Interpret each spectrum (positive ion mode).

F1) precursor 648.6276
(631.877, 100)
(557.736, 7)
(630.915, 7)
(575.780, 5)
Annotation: Ion formula C42H82NO3+; adduct and structure open. A better scan would help confirm this. Some main peaks are unassigned, so the spectrum may be mixed. Eluted at 64.2 min.

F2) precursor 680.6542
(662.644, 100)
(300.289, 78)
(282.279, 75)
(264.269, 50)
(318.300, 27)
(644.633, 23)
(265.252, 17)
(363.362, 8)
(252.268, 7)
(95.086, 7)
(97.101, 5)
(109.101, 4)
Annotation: Tentatively the lipid Cer 43:1;O3 (C43H85NO4, [M+H]+). Eluted at 64.2 min.
Annotated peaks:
- m/z 662.644 C43H84NO3+ loss of H2O
- m/z 644.633 C43H82NO2+ loss of 2 H2O
- m/z 363.362 C25H47O+
- m/z 318.300 C18H40NO3+
- m/z 300.289 C18H38NO2+
- m/z 282.279 C18H36NO+
- m/z 265.252 C18H33O+
- m/z 264.269 C18H34N+
- m/z 252.268 C17H34N+
- m/z 109.101 C8H13+
- m/z 97.101 C7H13+
- m/z 95.086 C7H11+

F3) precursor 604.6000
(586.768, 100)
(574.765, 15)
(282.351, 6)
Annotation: Ion formula C40H78NO2+; adduct and structure open. A better scan would help confirm this. Some main peaks are unassigned, so the spectrum may be mixed. Eluted at 64.2 min.

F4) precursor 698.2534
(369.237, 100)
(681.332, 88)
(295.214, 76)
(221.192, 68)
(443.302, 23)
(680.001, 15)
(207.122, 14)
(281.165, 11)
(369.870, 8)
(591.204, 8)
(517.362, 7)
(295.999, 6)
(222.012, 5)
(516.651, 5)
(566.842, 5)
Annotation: Reads as siloxane background ion. A better scan would help confirm this. Eluted at 64.2 min.

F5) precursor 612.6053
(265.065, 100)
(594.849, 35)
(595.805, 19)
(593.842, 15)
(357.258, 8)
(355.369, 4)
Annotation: Ion formula C42H78NO+; adduct and structure open. This ion alone may not settle the call. Eluted at 64.2 min.

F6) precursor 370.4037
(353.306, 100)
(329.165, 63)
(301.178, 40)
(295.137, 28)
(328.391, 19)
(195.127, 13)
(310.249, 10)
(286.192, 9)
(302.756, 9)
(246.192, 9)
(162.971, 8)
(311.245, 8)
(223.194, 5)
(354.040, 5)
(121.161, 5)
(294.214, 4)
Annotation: Ion formula C24H52NO+; adduct and structure open. A better scan would help confirm this. Some main peaks are unassigned, so the spectrum may be mixed. Eluted at 64.4 min.

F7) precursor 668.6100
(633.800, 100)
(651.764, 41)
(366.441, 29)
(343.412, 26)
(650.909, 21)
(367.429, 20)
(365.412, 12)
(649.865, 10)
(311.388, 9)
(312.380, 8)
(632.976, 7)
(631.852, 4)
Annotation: Best ion formula, uncertain: C41H80NO5+. The selected precursor is its M+2 isotope peak. Eluted at 64.4 min.

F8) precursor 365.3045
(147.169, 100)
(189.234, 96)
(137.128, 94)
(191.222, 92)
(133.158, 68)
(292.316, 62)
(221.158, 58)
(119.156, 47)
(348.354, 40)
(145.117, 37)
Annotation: Best ion formula, uncertain: C23H41O3+. A better scan would help confirm this. Some main peaks are unassigned, so the spectrum may be mixed. Eluted at 64.4 min.

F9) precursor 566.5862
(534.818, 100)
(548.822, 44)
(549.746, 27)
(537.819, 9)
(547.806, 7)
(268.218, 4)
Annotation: Ion formula C37H76NO2+; adduct and structure open. A better scan would help confirm this. Eluted at 64.5 min.

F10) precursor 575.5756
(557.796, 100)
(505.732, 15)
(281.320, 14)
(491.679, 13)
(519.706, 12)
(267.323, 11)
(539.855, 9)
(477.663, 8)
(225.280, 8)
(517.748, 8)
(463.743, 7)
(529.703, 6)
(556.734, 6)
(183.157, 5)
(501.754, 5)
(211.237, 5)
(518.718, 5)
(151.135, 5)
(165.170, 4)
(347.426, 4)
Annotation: Ion formula C39H75O2+; adduct and structure open. This ion alone may not settle the call. Some main peaks are unassigned, so the spectrum may be mixed. Eluted at 64.6 min.

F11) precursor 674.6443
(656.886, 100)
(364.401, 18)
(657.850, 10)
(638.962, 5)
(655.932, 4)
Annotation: Ion formula C44H84NO3+; adduct and structure open. A better scan would help confirm this. Eluted at 64.6 min.

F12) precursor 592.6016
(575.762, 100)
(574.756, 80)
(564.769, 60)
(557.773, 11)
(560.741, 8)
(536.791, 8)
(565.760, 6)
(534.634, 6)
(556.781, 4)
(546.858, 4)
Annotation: Ion formula C39H78NO2+; adduct and structure open. A better scan would help confirm this. Eluted at 64.6 min.

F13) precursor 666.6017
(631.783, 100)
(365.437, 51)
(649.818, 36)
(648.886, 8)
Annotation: Ion formula C41H80NO5+; adduct and structure open. A better scan would help confirm this. Some main peaks are unassigned, so the spectrum may be mixed. Eluted at 64.6 min.

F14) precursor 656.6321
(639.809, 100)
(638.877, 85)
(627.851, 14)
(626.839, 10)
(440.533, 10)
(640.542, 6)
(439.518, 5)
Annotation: Best ion formula, uncertain: C44H82NO2+. A better scan would help confirm this. Some main peaks are unassigned, so the spectrum may be mixed. Eluted at 64.6 min.

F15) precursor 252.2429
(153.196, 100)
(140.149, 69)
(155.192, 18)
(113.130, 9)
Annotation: Best ion formula, uncertain: C15H30N3+. A better scan would help confirm this. Some main peaks are unassigned, so the spectrum may be mixed. Eluted at 64.7 min.

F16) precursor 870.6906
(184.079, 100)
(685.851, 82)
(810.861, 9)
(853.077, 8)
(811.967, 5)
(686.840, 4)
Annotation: Best ion formula, uncertain: C50H97NO8P+. Some main peaks are unassigned, so the spectrum may be mixed. Eluted at 64.7 min.

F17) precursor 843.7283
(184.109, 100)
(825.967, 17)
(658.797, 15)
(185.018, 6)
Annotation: Best ion formula, uncertain: C49H100N2O6P+. A better scan would help confirm this. Eluted at 64.8 min.
Annotated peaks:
- m/z 184.109 C6H19NO3P+

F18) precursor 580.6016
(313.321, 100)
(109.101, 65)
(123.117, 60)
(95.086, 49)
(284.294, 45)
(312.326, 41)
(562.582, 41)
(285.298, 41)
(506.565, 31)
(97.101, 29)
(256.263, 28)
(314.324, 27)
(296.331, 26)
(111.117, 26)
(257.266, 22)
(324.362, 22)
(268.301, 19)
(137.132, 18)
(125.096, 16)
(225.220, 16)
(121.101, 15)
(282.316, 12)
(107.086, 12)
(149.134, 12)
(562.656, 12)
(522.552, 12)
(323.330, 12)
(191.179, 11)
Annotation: Likely formula C38H77NO2 ([M+H]+, ion C38H78NO2+). A better scan would help confirm this. Eluted at 64.8 min.
Annotated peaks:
- m/z 506.565 C35H72N+ loss of C3H6O2
- m/z 324.362 C22H46N+
- m/z 323.330 C22H43O+
- m/z 312.326 C20H42NO+
- m/z 296.331 C20H42N+
- m/z 284.294 C18H38NO+
- m/z 282.316 C19H40N+
- m/z 268.301 C18H38N+
- m/z 256.263 C16H34NO+
- m/z 225.220 C15H29O+
- m/z 191.179 C14H23+
- m/z 149.134 C11H17+
- m/z 137.132 C10H17+
- m/z 125.096 C8H13O+
- m/z 123.117 C9H15+
- m/z 121.101 C9H13+
- m/z 111.117 C8H15+
- m/z 109.101 C8H13+
- m/z 107.086 C8H11+
- m/z 97.101 C7H13+
- m/z 95.086 C7H11+

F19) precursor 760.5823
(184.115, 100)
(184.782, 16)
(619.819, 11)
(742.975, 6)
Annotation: Best ion formula, uncertain: C42H83NO8P+. A better scan would help confirm this. Some main peaks are unassigned, so the spectrum may be mixed. Eluted at 64.8 min.

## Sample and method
Organism: Homo sapiens
Mass spectrometer: LTQ Orbitrap Velos
Study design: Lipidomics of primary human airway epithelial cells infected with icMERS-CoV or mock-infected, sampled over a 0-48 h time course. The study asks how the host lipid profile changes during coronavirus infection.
Treatment: icMERS-CoV infection
Material: primary human airway epithelial cells
Time: 0 h
Method: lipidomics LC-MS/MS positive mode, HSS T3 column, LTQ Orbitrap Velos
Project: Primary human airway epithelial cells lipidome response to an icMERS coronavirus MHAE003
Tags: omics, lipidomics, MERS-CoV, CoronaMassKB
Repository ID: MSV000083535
